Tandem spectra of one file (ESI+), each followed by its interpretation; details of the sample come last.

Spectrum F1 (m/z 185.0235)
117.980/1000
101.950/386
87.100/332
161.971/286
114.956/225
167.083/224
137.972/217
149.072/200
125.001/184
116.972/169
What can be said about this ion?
Reads as inorganic or metal-containing ion. (p = 0.80). tR 10.6 min. Collision energy 30.

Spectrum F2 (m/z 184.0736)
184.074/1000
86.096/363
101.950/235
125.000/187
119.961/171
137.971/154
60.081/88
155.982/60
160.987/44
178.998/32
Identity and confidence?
C5H15NO4P, seen as [M]+; assigned to Phosphocholine, C[N+](C)(C)CCOP(=O)([O-])O. tR 10.6 min. Collision energy 30.

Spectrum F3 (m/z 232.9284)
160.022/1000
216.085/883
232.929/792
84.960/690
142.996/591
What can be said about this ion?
Reads as inorganic or metal-containing ion. This scan alone may not settle the call. (p = 0.78). tR 10.6 min. Collision energy 30.

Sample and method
Organism or sample type: Arabidopsis thaliana
Mass spectrometer: Thermo Q Exactive HF hybrid Orbitrap
This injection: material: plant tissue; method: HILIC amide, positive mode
Title: Arabidopsis Nit1 knockout metabolomics
Repository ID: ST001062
